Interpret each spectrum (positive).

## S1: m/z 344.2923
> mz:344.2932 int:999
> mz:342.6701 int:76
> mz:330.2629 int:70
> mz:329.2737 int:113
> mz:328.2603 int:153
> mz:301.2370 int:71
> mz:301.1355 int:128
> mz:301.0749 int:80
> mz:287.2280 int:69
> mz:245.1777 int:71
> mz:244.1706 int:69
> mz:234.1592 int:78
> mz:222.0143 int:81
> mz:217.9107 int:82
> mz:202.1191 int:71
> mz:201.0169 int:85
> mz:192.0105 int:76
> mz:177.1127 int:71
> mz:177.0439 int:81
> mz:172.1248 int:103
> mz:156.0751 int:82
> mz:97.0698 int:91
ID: Best ion formula, uncertain: C23H38NO+. This scan alone may not settle the call. RT 13.8 min.

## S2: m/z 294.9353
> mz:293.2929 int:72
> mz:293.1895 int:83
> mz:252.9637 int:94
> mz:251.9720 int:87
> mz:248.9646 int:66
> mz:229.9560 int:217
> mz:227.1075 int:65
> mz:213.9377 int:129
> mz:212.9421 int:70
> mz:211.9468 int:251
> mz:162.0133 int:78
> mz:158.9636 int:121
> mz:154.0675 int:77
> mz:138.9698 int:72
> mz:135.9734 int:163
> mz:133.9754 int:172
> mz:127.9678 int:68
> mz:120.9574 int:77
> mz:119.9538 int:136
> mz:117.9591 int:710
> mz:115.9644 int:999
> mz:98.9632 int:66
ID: Reads as inorganic or metal-containing ion. RT 15.2 min.

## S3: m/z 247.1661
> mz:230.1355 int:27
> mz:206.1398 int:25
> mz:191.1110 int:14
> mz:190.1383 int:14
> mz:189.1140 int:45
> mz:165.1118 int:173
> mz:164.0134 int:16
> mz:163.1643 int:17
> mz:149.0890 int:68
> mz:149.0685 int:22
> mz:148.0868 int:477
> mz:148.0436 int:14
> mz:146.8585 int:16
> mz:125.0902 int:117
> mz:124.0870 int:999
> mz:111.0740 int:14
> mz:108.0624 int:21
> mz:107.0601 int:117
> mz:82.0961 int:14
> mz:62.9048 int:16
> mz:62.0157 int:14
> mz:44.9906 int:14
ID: Best ion formula, uncertain: C12H19N6+. This scan alone may not settle the call. RT 16.2 min.
Annotated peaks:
m/z 107.0601 C6H7N2+ loss of C6H12N4
m/z 124.0870 C6H10N3+ loss of C6H9N3
m/z 148.0868 C8H10N3+ loss of C4H9N3

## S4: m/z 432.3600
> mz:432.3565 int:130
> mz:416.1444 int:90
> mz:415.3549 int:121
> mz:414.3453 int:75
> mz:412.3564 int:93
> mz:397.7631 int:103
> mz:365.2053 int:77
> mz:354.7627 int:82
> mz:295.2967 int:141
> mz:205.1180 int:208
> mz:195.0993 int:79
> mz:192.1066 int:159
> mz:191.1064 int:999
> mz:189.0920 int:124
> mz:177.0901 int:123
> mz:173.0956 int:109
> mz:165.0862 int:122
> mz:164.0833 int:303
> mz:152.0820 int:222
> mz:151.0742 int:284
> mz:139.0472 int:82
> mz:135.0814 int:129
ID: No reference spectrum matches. Formula: undetermined. RT 13.5 min.

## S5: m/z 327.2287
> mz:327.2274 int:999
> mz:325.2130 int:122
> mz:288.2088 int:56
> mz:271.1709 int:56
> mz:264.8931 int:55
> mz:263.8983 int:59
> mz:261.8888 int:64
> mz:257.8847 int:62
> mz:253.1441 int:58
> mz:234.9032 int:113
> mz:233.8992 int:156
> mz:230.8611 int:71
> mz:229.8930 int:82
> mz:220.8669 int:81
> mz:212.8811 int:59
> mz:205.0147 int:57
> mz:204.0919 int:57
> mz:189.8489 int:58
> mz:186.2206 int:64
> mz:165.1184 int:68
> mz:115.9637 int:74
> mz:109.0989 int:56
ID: Best ion formula, uncertain: C20H32NaO2+. RT 14.0 min.

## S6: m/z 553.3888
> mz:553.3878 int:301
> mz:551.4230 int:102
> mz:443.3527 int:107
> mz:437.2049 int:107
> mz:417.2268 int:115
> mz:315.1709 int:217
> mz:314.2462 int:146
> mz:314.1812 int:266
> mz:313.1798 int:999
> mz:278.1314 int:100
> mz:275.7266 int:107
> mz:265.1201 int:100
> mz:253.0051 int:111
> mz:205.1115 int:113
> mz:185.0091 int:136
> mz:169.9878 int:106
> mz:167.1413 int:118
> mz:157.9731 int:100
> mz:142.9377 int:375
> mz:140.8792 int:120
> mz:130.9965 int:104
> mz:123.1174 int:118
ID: Best ion formula, uncertain: C30H58NaO5S+. This scan alone may not settle the call. RT 14.3 min.

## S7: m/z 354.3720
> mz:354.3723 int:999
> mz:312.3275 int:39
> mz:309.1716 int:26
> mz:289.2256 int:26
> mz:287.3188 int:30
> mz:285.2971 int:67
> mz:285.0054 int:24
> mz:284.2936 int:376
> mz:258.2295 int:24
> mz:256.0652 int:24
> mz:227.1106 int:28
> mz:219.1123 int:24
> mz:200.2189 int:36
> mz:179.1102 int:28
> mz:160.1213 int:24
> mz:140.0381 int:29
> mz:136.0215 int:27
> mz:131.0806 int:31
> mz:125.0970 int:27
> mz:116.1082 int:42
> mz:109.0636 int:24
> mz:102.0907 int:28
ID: C23H48NO+; most likely C23H47NO as [M+H]+. No structure assigned. Likely class: Fatty Acyls. RT 13.8 min.
Annotated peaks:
m/z 102.0907 C5H12NO+
m/z 284.2936 C18H38NO+ loss of C5H10
m/z 354.3723 C23H48NO+ (precursor)

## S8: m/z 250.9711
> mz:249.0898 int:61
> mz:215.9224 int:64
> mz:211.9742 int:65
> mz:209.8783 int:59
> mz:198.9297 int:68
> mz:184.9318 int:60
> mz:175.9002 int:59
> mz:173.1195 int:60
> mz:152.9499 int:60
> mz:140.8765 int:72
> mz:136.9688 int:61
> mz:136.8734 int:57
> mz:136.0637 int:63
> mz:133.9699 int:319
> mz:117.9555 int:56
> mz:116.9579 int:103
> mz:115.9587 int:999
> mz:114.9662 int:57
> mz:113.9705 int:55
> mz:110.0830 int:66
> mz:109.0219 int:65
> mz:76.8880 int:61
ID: Reads as inorganic or metal-containing ion. RT 16.7 min.

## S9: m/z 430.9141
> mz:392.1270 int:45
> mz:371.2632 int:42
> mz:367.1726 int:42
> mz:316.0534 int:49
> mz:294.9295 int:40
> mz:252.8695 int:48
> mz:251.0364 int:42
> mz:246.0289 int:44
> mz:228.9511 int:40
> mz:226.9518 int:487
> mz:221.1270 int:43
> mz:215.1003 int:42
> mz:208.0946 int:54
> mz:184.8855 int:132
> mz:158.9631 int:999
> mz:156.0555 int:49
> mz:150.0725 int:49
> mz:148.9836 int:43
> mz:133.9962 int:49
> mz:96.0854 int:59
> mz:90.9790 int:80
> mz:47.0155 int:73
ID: Reads as inorganic or metal-containing ion. This scan alone may not settle the call. RT 16.2 min.

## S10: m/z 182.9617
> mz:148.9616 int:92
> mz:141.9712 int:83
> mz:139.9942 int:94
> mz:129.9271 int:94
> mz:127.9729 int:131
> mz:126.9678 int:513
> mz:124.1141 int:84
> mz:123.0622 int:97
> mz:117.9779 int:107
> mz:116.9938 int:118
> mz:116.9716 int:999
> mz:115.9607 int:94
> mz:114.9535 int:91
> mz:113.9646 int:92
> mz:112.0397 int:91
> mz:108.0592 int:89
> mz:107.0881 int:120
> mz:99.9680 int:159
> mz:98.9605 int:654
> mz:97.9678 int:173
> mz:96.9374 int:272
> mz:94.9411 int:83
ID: Reads as inorganic or metal-containing ion. RT 16.3 min.

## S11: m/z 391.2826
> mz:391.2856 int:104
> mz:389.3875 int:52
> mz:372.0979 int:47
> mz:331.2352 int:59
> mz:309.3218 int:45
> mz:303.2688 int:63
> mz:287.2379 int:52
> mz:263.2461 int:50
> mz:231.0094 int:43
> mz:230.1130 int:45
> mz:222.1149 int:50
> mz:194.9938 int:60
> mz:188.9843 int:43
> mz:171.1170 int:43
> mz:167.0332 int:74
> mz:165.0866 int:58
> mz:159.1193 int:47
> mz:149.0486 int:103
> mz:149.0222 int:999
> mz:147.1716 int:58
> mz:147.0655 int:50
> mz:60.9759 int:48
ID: Tentatively Dioctyl Phthalate, CCCCCCCCOC(=O)c1ccccc1C(=O)OCCCCCCCC or a related isomer (C24H38O4, [M+H]+). Likely class: Benzene and substituted derivatives. RT 13.5 min.
Chance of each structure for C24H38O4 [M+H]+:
2-O-propan-2-yl 1-O-tridecyl benzene-1,2-dicarboxylate, CCCCCCCCCCCCCOC(=O)c1ccccc1C(=O)OC(C)C (0.16)
Dioctyl Phthalate, CCCCCCCCOC(=O)c1ccccc1C(=O)OCCCCCCCC (0.07)
2-hexadecoxycarbonylbenzoic acid, CCCCCCCCCCCCCCCCOC(=O)c1ccccc1C(=O)O (0.04)
something else (0.73)
Annotated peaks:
m/z 147.0655 C6H11O4+
m/z 149.0222 C8H5O3+
m/z 167.0332 C8H7O4+
m/z 171.1170 C13H15+
m/z 303.2688 C21H35O+ loss of C3H4O3
m/z 391.2856 C24H39O4+ (precursor)

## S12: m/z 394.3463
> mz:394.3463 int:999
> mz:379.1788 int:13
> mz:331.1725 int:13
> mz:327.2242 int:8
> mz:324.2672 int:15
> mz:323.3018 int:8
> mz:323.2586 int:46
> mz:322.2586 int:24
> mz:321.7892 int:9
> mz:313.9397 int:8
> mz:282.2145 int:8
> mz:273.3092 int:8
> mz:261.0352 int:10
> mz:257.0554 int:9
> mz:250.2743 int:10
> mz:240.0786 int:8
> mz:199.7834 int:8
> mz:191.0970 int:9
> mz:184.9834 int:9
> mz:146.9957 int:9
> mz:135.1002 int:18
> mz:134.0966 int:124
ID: Tentatively DODPA, CC(C)(C)CC(C)(C)c1ccc(Nc2ccc(C(C)(C)CC(C)(C)C)cc2)cc1 (C28H43N, [M+H]+). Likely class: Benzene and substituted derivatives. RT 14.1 min.
Chance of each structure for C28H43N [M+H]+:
DODPA, CC(C)(C)CC(C)(C)c1ccc(Nc2ccc(C(C)(C)CC(C)(C)C)cc2)cc1 (0.52)
CCC(C)CC(C)(C)c1ccc(Nc2ccc(C(C)(C)CC(C)(C)C)cc2)cc1 (0.04)
something else (0.44)
Annotated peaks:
m/z 134.0966 C9H12N+
m/z 323.2586 C23H33N+•
m/z 324.2672 C23H34N+ loss of C5H10
m/z 394.3463 C28H44N+ (precursor)

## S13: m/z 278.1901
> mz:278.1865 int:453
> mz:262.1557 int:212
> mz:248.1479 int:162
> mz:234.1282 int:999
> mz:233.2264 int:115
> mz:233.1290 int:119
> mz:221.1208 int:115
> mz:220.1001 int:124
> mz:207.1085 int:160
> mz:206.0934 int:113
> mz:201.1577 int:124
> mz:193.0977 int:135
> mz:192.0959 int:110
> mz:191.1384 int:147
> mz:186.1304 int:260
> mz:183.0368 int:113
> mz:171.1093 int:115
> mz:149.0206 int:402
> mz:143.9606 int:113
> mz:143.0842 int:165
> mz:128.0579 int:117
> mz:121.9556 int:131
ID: Best ion formula, uncertain: C20H24N+. Much of the strong signal is not assigned to this ion. RT 15.3 min.

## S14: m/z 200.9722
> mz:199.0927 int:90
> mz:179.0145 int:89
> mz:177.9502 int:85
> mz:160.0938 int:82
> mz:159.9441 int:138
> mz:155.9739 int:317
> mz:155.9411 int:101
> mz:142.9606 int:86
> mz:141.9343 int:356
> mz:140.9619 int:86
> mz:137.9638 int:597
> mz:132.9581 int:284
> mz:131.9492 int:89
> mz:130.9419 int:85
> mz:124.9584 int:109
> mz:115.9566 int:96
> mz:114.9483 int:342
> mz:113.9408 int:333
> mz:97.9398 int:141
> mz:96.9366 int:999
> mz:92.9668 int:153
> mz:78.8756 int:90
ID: Reads as inorganic or metal-containing ion. RT 16.3 min.

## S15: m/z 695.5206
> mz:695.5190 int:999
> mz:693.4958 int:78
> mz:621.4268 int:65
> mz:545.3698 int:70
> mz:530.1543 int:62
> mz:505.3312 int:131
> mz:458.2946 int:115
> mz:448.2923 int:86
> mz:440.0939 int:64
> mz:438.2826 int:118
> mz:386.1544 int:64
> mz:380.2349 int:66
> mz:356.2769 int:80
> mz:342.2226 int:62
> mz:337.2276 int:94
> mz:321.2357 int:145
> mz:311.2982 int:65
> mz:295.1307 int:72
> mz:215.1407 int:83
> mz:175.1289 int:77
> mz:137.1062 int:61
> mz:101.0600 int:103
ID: Composition C42H72NaO6+; not identified further. This ion alone may not settle the call. RT 13.8 min.

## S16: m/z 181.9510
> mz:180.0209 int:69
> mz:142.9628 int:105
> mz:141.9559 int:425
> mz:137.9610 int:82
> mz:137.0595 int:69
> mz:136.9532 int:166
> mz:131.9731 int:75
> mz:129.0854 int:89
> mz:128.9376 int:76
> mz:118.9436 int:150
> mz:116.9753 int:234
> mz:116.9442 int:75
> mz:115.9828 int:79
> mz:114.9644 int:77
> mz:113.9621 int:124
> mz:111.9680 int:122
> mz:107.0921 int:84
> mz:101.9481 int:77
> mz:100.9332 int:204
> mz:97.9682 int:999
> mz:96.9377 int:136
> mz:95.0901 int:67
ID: Reads as inorganic or metal-containing ion. RT 16.9 min.

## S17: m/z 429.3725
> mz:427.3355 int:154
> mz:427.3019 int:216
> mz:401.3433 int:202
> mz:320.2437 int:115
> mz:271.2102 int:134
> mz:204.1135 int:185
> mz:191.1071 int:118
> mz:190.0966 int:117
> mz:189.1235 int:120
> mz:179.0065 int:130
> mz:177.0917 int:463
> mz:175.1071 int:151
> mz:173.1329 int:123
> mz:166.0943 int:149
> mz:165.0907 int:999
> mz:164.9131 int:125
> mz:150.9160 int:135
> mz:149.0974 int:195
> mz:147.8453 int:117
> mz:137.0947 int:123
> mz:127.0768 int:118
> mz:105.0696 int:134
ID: Best ion formula, uncertain: C29H49O2+. Much of the strong signal is not assigned to this ion. RT 14.2 min.

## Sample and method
Listed for the study as a whole: Homo sapiens, Rattus norvegicus
Instrument: maXis
Preparation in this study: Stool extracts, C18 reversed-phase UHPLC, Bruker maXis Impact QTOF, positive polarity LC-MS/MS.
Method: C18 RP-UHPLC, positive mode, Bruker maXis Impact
Material: stool
Dataset: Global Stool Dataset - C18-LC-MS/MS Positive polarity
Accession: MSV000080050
